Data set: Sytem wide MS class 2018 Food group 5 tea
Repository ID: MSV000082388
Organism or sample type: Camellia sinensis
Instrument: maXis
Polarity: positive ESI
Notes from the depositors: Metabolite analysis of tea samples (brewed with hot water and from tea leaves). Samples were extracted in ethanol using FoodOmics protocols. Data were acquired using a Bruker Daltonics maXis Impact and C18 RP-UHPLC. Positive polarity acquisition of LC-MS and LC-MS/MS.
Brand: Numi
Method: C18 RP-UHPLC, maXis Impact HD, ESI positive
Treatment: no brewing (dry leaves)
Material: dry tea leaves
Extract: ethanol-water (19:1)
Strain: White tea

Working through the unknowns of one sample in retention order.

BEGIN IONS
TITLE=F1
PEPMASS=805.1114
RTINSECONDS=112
153.0176 521 C7H5O4+
154.0212 51
259.0263 50
277.0344 999 C13H9O7+
278.0366 207
303.0122 56
304.0092 32
321.0272 34
483.1511 98
617.0783 45
639.0520 47
END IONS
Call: C34H29O23+; most likely C34H28O23 as [M+H]+. No structure assigned. Likely class: Tannins.

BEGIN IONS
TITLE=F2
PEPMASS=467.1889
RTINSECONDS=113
123.0399 38
153.0190 246 C7H5O4+
163.0409 39
195.0253 42 C7H8NaO5+
231.0632 50
259.0612 72
449.1790 69 C21H30NaO9+
467.1870 999 C21H32NaO10+ (precursor)
END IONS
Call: Ion formula probably C21H32NaO10+.

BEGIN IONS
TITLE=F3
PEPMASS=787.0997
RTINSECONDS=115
153.0167 340 C7H5O4+
237.0379 35
259.0226 53 C13H7O6+
261.0397 32
277.0334 999 C13H9O7+
278.0363 159
303.0130 103
785.1401 40
END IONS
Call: C34H27O22+; most likely C34H26O22 as [M+H]+. No structure assigned. Likely class: Tannins.
Chance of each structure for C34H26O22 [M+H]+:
- Tellimagrandin I, O=C(OC1C(O)OC2COC(=O)c3cc(O)c(O)c(O)c3-c3c(cc(O)c(O)c3O)C(=O)OC2C1OC(=O)c1cc(O)c(O)c(O)c1)c1cc(O)c(O)c(O)c1 (0.11)
- O=C(OCC1OC(OC(=O)c2cc(O)c(O)c(O)c2)C(O)C2OC(=O)c3cc(O)c(O)c(O)c3-c3c(cc(O)c(O)c3O)C(=O)OC12)c1cc(O)c(O)c(O)c1 (0.04)
- something else (0.85)

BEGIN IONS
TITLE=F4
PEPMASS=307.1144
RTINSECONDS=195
98.9756 38
105.0699 85 C8H9+
139.0378 269 C7H7O3+
153.0171 61 C7H5O4+
158.9945 58
162.0402 42
163.0391 68 C9H7O3+
171.0473 68
177.0061 36
263.0096 45
307.1143 999 C14H20NaO6+ (precursor)
END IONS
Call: C14H20NaO6+; most likely C14H20O6 as [M+Na]+. No structure assigned.
Chance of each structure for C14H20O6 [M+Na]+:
- Phenylethyl 2-Glucoside, OCC1OC(OCCc2ccccc2)C(O)C(O)C1O (0.21)
- 2-(hydroxymethyl)-6-[(1R)-1-phenylethoxy]oxane-3,4,5-triol, CC(OC1OC(CO)C(O)C(O)C1O)c1ccccc1 (0.06)
- something else (0.73)

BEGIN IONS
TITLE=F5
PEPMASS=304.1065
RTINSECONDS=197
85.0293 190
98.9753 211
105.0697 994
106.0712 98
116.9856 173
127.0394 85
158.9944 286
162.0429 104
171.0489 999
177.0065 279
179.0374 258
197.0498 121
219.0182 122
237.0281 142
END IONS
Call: Probably not a sample metabolite as such: calcium adduct ion, CaC11H22NO6+.

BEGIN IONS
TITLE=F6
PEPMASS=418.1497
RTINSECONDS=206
85.0284 511 C4H5O2+
97.0283 381 C5H5O2+
109.0282 115 C6H5O2+
115.0385 324 C5H7O3+
127.0380 473 C6H7O3+
133.0500 161 C5H9O4+
139.0381 121 C7H7O3+
145.0487 649 C6H9O4+
163.0397 114 C9H7O3+
163.0589 171 C6H11O5+
177.0538 999 C10H9O3+
189.0546 90 C11H9O3+
205.0492 679 C11H9O4+
250.1066 501 C13H16NO4+
END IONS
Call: Tentatively CCN1C(=O)CCC1c1c(O)cc(O)c2c1OC(c1cc(O)c(O)c(O)c1)C(O)C2 (C21H23NO8, [M+H]+). Likely class: Flavonoids.
Chance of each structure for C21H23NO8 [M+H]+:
- CCN1C(=O)CCC1c1c(O)cc(O)c2c1OC(c1cc(O)c(O)c(O)c1)C(O)C2 (0.50)
- something else (0.50)

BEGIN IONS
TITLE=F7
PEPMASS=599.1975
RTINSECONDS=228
153.0174 839 C7H5O4+
154.0209 48
287.0543 999 C15H11O6+
288.0578 150
315.0714 75 C13H15O9+
END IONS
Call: Tentatively Phloretin + C-Hex, C-Hex, O=C(CCc1ccc(O)cc1)c1c(O)c(C2OC(CO)C(O)C(O)C2O)c(O)c(C2OC(CO)C(O)C(O)C2O)c1O (C27H34O15, [M+H]+). A better scan would help confirm this.
Chance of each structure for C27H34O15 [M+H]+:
- Phloretin + C-Hex, C-Hex, O=C(CCc1ccc(O)cc1)c1c(O)c(C2OC(CO)C(O)C(O)C2O)c(O)c(C2OC(CO)C(O)C(O)C2O)c1O (0.68)
- O=C(CCc1cc(C2OC(CO)C(O)C(O)C2O)c(O)c(C2OC(CO)C(O)C(O)C2O)c1)c1c(O)cc(O)cc1O (0.03)
- something else (0.29)

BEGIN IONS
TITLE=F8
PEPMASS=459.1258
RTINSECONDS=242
105.0692 58 C8H9+
123.0437 95 C7H7O2+
139.0377 90 C7H7O3+
153.0172 349 C7H5O4+
167.0331 48 C8H7O4+
219.0177 38
221.0504 41
237.0278 38
247.0536 50
287.0545 31 C15H11O6+
323.0790 103
341.0894 132
457.2347 36
459.1265 999 C21H24NaO10+ (precursor)
END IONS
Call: Ion formula probably C21H24NaO10+.
Chance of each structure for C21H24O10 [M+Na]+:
- Phenethyl 6-galloylglucoside, O=C(OCC1OC(OCCc2ccccc2)C(O)C(O)C1O)c1cc(O)c(O)c(O)c1 (0.09)
- epicatechin-3-O-rhamnoside, CC1OC(OC2Cc3c(O)cc(O)cc3OC2c2ccc(O)c(O)c2)C(O)C(O)C1O (0.04)
- something else (0.87)
